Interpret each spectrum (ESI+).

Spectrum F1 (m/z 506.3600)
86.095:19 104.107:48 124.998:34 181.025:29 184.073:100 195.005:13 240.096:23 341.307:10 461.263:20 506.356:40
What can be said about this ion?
Likely the lipid LPC O-18:2 (C26H52NO6P, [M+H]+). tR 4.1 min.
Assigned peaks: 506.356: precursor | 341.307: C24H39N+• | 195.005: C5H8O6P+ | 184.073: C5H15NO4P+ | 181.025: C5H10O5P+ | 124.998: C2H6O4P+ | 104.107: C5H14NO+ | 86.095: C5H12N+

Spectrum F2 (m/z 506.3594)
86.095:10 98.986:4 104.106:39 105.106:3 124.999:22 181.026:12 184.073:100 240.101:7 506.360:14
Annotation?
A weak lead: LPC O-18:2, C26H52NO6P, [M+H]+. tR 4.0 min.
Assigned peaks: 506.360: precursor | 184.073: C5H15NO4P+ | 181.026: C5H10O5P+ | 124.999: C2H6O4P+ | 104.106: C5H14NO+ | 86.095: C5H12N+

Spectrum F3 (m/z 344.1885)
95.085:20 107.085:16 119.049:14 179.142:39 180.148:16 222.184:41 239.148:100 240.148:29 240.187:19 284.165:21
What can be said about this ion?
Ion formula probably C17H30NO4S+. This scan alone may not settle the call. tR 2.6 min.

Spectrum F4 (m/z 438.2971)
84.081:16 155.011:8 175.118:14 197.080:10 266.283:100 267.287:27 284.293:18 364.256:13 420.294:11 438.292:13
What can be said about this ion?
Likely the lipid LPE O-16:1 (C21H44NO6P, [M+H]+). tR 3.7 min.
Assigned peaks: 438.292: precursor | 284.293: C18H38NO+ | 266.283: C18H36N+ | 155.011: C3H8O5P+ | 84.081: C5H10N+

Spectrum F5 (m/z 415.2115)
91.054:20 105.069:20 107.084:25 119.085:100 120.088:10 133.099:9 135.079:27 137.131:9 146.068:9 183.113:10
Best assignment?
Ion C24H31O6+, likely [M+H]+ of C24H30O6; structure open. tR 3.1 min.
Candidates, with the chance of each: Dimethyldibenzylidene sorbitol, Cc1ccc(C2OC3COC(c4ccc(C)c(C)c4)OC3C(C(O)CO)O2)cc1C as [M+H]+ (10%) | COCC(Cc1ccc(OC)c(OC)c1)C(COC)Cc1cc(OC)c2c(c1)OCO2 as [M+H-H2O]+ (10%) | not listed (80%)
Assigned peaks: 137.131: C10H17+ | 119.085: C9H11+ | 107.084: C8H11+ | 105.069: C8H9+ | 91.054: C7H7+

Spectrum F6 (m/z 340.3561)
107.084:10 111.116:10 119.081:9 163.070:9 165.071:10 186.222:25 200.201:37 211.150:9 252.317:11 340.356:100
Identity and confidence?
Ion formula probably C22H46NO+. This scan alone may not settle the call. tR 3.3 min.

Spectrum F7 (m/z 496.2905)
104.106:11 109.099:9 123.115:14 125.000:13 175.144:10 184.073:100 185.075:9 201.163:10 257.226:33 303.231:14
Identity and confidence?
Low-mass fragments fit 104.106 C5H14NO+. No confident formula. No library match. tR 3.4 min.

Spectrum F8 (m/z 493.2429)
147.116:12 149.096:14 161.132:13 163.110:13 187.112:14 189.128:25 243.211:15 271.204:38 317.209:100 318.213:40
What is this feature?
Ion C26H37O9+, likely [M+H]+ of C26H36O9; structure open. tR 2.6 min.
Assigned peaks: 317.209: C20H29O3+ | 271.204: C19H27O+ | 243.211: C18H27+ | 187.112: C13H15O+ | 163.110: C11H15O+ | 161.132: C12H17+ | 149.096: C10H13O+ | 147.116: C11H15+

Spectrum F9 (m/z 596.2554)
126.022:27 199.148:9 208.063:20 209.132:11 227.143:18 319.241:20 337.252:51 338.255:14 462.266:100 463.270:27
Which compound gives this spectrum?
Tentatively 3-Sulfocholyltaurine, CC(CCC(=O)NCCS(=O)(=O)O)C1CCC2C3C(O)CC4CC(OS(=O)(=O)O)CCC4(C)C3CC(O)C12C or a related isomer (C26H45NO10S2, [M+H]+). Class: Steroids and steroid derivatives. tR 2.1 min.
Candidates for C26H45NO10S2 [M+H]+, with the chance of each: 3-Sulfocholyltaurine, CC(CCC(=O)NCCS(=O)(=O)O)C1CCC2C3C(O)CC4CC(OS(=O)(=O)O)CCC4(C)C3CC(O)C12C (40%) | CC(CCC(=O)NCCS(=O)(=O)O)C1CCC2C3C(OS(=O)(=O)O)CC4CC(O)CCC4(C)C3CC(O)C12C (13%) | CC(CCC(=O)NCCS(=O)(=O)O)C1CCC2C3C(OS(=O)(=O)O)C(O)C4CC(O)CCC4(C)C3CCC12C (6%) | not listed (41%)
Assigned peaks: 337.252: C24H33O+ | 319.241: C24H31+ | 227.143: C16H19O+ | 209.132: C16H17+ | 208.063: C7H14NO4S+ | 199.148: C15H19+ | 126.022: C2H8NO3S+

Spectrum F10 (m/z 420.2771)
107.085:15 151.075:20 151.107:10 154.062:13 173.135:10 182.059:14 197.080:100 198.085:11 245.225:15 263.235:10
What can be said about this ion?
Low-mass fragments fit 151.107 C5H15N2O3+, 107.085 C8H11+. No confident formula. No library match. tR 2.6 min.

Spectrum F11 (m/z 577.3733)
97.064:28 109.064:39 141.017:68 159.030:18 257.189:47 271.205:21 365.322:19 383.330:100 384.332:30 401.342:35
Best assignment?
Ion C33H53O8+, likely [M+H]+ of C33H52O8; structure open. Class: Steroids and steroid derivatives. tR 3.5 min.
Assigned peaks: 401.342: C27H45O2+ | 383.330: C27H43O+ | 271.205: C19H27O+ | 257.189: C18H25O+ | 141.017: C6H5O4+ | 109.064: C7H9O+ | 97.064: C6H9O+

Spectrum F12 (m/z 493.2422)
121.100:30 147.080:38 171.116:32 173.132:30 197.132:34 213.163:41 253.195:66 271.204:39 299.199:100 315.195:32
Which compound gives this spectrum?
Ion formula probably C26H37O9+. tR 2.3 min.
Assigned peaks: 315.195: C20H27O3+ | 299.199: C20H27O2+ | 271.204: C19H27O+ | 253.195: C19H25+ | 213.163: C16H21+ | 197.132: C15H17+ | 173.132: C13H17+ | 171.116: C13H15+ | 147.080: C10H11O+ | 121.100: C9H13+

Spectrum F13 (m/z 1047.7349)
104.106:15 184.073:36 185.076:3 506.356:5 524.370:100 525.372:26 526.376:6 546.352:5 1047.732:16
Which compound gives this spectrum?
Ion formula C52H109N2O14P2+; adduct and structure open. Much of the strong signal is not assigned to this ion. tR 4.3 min.

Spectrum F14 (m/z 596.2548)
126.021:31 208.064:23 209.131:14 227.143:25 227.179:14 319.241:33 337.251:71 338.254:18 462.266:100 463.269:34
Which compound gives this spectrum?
Tentatively 3-Sulfocholyltaurine, CC(CCC(=O)NCCS(=O)(=O)O)C1CCC2C3C(O)CC4CC(OS(=O)(=O)O)CCC4(C)C3CC(O)C12C or a related isomer (C26H45NO10S2, [M+H]+). Class: Steroids and steroid derivatives. tR 2.1 min.
Candidates for C26H45NO10S2 [M+H]+, with the chance of each: 3-Sulfocholyltaurine, CC(CCC(=O)NCCS(=O)(=O)O)C1CCC2C3C(O)CC4CC(OS(=O)(=O)O)CCC4(C)C3CC(O)C12C (40%) | CC(CCC(=O)NCCS(=O)(=O)O)C1CCC2C3C(OS(=O)(=O)O)CC4CC(O)CCC4(C)C3CC(O)C12C (13%) | CC(CCC(=O)NCCS(=O)(=O)O)C1CCC2C3C(OS(=O)(=O)O)C(O)C4CC(O)CCC4(C)C3CCC12C (6%) | not listed (41%)
Assigned peaks: 337.251: C24H33O+ | 319.241: C24H31+ | 227.179: C17H23+ | 227.143: C16H19O+ | 209.131: C16H17+ | 208.064: C7H14NO4S+ | 126.021: C2H8NO3S+

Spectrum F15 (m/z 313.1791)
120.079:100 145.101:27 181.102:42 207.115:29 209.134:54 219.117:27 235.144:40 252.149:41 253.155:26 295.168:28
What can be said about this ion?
Ion formula C20H25O3+; adduct and structure open. tR 2.0 min.

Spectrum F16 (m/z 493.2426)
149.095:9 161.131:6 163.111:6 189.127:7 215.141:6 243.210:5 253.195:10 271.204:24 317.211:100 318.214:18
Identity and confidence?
Ion formula probably C26H37O9+. This scan alone may not settle the call. tR 2.6 min.
Assigned peaks: 317.211: C20H29O3+ | 271.204: C19H27O+ | 253.195: C19H25+ | 243.210: C18H27+ | 215.141: C15H19O+ | 189.127: C13H17O+ | 163.111: C11H15O+ | 161.131: C12H17+ | 149.095: C10H13O+

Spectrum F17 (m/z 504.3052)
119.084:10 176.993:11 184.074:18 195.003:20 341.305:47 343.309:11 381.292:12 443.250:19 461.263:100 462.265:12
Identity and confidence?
Likely the lipid LPE 18:0 (C23H48NO7P, [M+Na]+). tR 4.3 min.
Assigned peaks: 461.263: C21H43NaO7P+ | 443.250: C21H41NaO6P+ | 341.305: C21H41O3+ | 184.074: C12H10NO+

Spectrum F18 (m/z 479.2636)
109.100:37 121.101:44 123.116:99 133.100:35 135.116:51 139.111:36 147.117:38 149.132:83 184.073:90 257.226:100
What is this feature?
Low-mass fragments fit 149.132 C11H17+, 147.117 C11H15+, 135.116 C10H15+, 133.100 C10H13+, 123.116 C9H15+, 121.101 C9H13+, 109.100 C8H13+. No confident formula. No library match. tR 3.4 min.

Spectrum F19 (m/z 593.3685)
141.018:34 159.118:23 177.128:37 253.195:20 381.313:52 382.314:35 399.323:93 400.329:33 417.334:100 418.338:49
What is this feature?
Ion formula C33H53O9+; adduct and structure open. This scan alone may not settle the call. tR 2.9 min.

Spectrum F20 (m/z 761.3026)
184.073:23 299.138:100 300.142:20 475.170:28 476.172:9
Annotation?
Tentatively Bilirubin glucuronide, C=CC1=C(C)C(=Cc2[nH]c(Cc3[nH]c(C=C4NC(=O)C(C)=C4C=C)c(C)c3CCC(=O)O)c(CCC(=O)OC3OC(C(=O)O)C(O)C(O)C3O)c2C)NC1=O or a related isomer (C39H44N4O12, [M+H]+). Class: Tetrapyrroles and derivatives. tR 2.8 min.
Candidates for C39H44N4O12 [M+H]+, with the chance of each: Bilirubin glucuronide, C=CC1=C(C)C(=Cc2[nH]c(Cc3[nH]c(C=C4NC(=O)C(C)=C4C=C)c(C)c3CCC(=O)O)c(CCC(=O)OC3OC(C(=O)O)C(O)C(O)C3O)c2C)NC1=O (23%) | mono(glucosyluronic acid)bilirubin, C=CC1=C(C)C(=Cc2[nH]c(Cc3[nH]c(C=C4NC(=O)C(C)=C4C=C)c(C)c3CCC(=O)OC3OC(C(=O)O)C(O)C(O)C3O)c(CCC(=O)O)c2C)NC1=O (21%) | C=CC1=C(C)C(=Cc2[nH]c(Cc3[nH]c(C=C4NC(=O)C(C)=C4C=C)c(C)c3CCC(=O)O)c(CCC(=O)OC3C(O)C(O)OC(C(=O)O)C3O)c2C)NC1=O (3%) | C=CC1=C(C)C(=Cc2[nH]c(Cc3[nH]c(C=C4NC(=O)C(C)=C4C=C)c(C)c3CCC(=O)O)c(CCC(=O)OC3C(O)OC(C(=O)O)C(O)C3O)c2C)NC1=O (3%) | not listed (50%)
Assigned peaks: 299.138: C17H19N2O3+

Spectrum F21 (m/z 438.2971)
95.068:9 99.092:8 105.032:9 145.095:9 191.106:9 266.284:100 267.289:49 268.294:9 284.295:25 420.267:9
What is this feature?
A weak lead: LPE O-16:1, C21H44NO6P, [M+H]+. tR 3.6 min.
Assigned peaks: 284.295: C18H38NO+ | 266.284: C18H36N+ | 191.106: C12H15O2+ | 105.032: C7H5O+

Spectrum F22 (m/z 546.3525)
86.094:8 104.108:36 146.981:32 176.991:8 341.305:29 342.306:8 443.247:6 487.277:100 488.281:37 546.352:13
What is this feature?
A weak lead: LPC 18:0, C26H54NO7P, [M+Na]+. tR 4.2 min.
Assigned peaks: 546.352: precursor | 487.277: C23H45NaO7P+ | 341.305: C21H41O3+ | 176.991: C3H7NaO5P+ | 146.981: C2H5NaO4P+

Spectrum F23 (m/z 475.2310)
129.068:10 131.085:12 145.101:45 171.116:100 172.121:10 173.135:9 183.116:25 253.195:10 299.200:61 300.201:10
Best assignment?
Ion C26H35O8+, likely [M+H]+ of C26H34O8; structure open. tR 3.0 min.
Assigned peaks: 299.200: C20H27O2+ | 253.195: C19H25+ | 183.116: C14H15+ | 171.116: C13H15+ | 145.101: C11H13+ | 131.085: C10H11+

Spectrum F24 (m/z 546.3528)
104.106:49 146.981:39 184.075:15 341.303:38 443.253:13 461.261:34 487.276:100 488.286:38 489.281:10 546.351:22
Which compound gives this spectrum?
A weak lead: LPC 18:0, C26H54NO7P, [M+Na]+. tR 4.2 min.
Assigned peaks: 546.351: precursor | 487.276: C23H45NaO7P+ | 461.261: C21H43NaO7P+ | 443.253: C21H41NaO6P+ | 341.303: C21H41O3+ | 184.075: C12H10NO+ | 146.981: C2H5NaO4P+ | 104.106: C5H14NO+

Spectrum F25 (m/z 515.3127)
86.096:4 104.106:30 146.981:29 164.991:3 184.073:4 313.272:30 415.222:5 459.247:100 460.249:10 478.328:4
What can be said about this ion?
Losses from the precursor: C4H8 to 459.247. Low-mass fragments fit 104.106 C5H14NO+. Commonly read as 104.106 (choline), though other structures fit. No confident formula. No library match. tR 3.6 min.

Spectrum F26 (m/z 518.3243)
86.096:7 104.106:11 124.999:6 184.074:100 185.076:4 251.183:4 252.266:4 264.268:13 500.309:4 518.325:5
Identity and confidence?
Ion C26H49NO7P+, likely [M+H]+ of C26H48NO7P; structure open. Class: Glycerophospholipids. tR 3.1 min.
Assigned peaks: 518.325: precursor | 500.309: C26H47NO6P+ | 264.268: C18H34N+ | 252.266: C17H34N+ | 184.074: C12H10NO+ | 124.999: C2H6O4P+ | 104.106: C5H14NO+ | 86.096: C5H12N+

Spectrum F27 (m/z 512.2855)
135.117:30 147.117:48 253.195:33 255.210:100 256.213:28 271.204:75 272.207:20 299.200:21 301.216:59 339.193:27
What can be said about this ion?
Ion formula probably C26H42NO9+. tR 2.7 min.
Assigned peaks: 301.216: C20H29O2+ | 299.200: C20H27O2+ | 271.204: C19H27O+ | 255.210: C19H27+ | 253.195: C19H25+ | 147.117: C11H15+ | 135.117: C10H15+

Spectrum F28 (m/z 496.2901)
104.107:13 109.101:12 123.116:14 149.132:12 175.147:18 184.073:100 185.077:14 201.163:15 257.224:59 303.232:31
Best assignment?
Low-mass fragments fit 149.132 C11H17+, 123.116 C9H15+, 109.101 C8H13+, 104.107 C5H14NO+. No confident formula. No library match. tR 3.4 min.

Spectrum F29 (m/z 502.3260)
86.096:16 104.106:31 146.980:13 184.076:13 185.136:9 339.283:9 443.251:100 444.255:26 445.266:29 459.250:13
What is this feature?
A weak lead: LPC O-16:1, C24H50NO6P, [M+Na]+. tR 3.9 min.
Assigned peaks: 445.266: C21H43NaO6P+ | 443.251: C21H41NaO6P+ | 146.980: C2H5NaO4P+ | 104.106: C5H14NO+ | 86.096: C5H12N+

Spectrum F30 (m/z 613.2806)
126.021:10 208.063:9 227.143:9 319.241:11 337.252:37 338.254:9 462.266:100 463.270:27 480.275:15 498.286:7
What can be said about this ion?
Tentatively 3-Sulfocholyltaurine, CC(CCC(=O)NCCS(=O)(=O)O)C1CCC2C3C(O)CC4CC(OS(=O)(=O)O)CCC4(C)C3CC(O)C12C or a related isomer (C26H45NO10S2, [M+NH4]+). Class: Steroids and steroid derivatives. tR 2.1 min.
Candidates for C26H45NO10S2 [M+NH4]+, with the chance of each: 3-Sulfocholyltaurine, CC(CCC(=O)NCCS(=O)(=O)O)C1CCC2C3C(O)CC4CC(OS(=O)(=O)O)CCC4(C)C3CC(O)C12C (28%) | CC(CCC(=O)NCCS(=O)(=O)O)C1CCC2C3C(OS(=O)(=O)O)CC4CC(O)CCC4(C)C3CC(O)C12C (14%) | CC(CCC(=O)NCCS(=O)(=O)O)C1CCC2C3C(O)CC4CC(O)CCC4(C)C3CC(OS(=O)(=O)O)C12C (in silico) (3%) | not listed (55%)
Assigned peaks: 498.286: C23H48NO6S2+ | 480.275: C22H42NO10+ | 227.143: C16H19O+ | 208.063: C7H14NO4S+ | 126.021: C2H8NO3S+

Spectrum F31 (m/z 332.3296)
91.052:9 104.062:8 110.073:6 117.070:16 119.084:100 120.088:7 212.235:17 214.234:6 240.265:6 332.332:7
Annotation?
Likely Benzyl-dimethyl-tetradecylammonium, CCCCCCCCCCCCCC[N+](C)(C)Cc1ccccc1 or a close isomer (C23H42N, [M]+). Class: Benzene and substituted derivatives. This scan alone may not settle the call. tR 4.1 min.
Candidates for C23H42N [M]+, with the chance of each: Benzyl-dimethyl-tetradecylammonium, CCCCCCCCCCCCCC[N+](C)(C)Cc1ccccc1 (90%) | not listed (10%)
Assigned peaks: 332.332: precursor | 119.084: C9H11+ | 117.070: C9H9+

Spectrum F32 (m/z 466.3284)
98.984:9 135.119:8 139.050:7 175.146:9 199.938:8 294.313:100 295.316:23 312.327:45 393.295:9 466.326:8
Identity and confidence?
Likely the lipid LPE O-18:1 (C23H48NO6P, [M+H]+). tR 4.3 min.
Assigned peaks: 466.326: precursor | 312.327: C20H42NO+ | 294.313: C20H40N+ | 175.146: C13H19+ | 98.984: H4O4P+

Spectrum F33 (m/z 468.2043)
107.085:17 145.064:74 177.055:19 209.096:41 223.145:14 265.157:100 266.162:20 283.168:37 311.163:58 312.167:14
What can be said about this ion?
Low-mass fragments fit 107.085 C8H11+. No confident formula. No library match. tR 2.0 min.

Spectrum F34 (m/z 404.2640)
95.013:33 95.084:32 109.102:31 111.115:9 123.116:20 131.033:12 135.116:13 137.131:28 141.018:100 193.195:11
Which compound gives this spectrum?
Ion C20H38NO7+, likely [M+NH4]+ of C20H34O7; structure open. This scan alone may not settle the call. tR 2.9 min.
Candidates for C20H34O7 [M+NH4]+, with the chance of each: CCCCCCCCCCCCCC(=O)OCC(O)C1OC(=O)C(O)=C1O (9%) | CCCCCCCCCCCCCC(=O)OCC(O)C1OC(=O)C(O)C1=O (4%) | CCCCCCCCCCCCOC1=C(O)C(C(O)COC(C)=O)OC1=O (4%) | not listed (83%)
Assigned peaks: 193.195: C14H25+ | 141.018: C6H5O4+ | 137.131: C10H17+ | 135.116: C10H15+ | 131.033: C5H7O4+ | 123.116: C9H15+ | 111.115: C8H15+ | 109.102: C8H13+ | 95.084: C7H11+ | 95.013: C5H3O2+

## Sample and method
Sample origin: Mus musculus
Instrument: impact
Sample: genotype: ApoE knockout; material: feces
Dataset: ApoE-Knockout Mice Hypoxia Antibiotics
Repository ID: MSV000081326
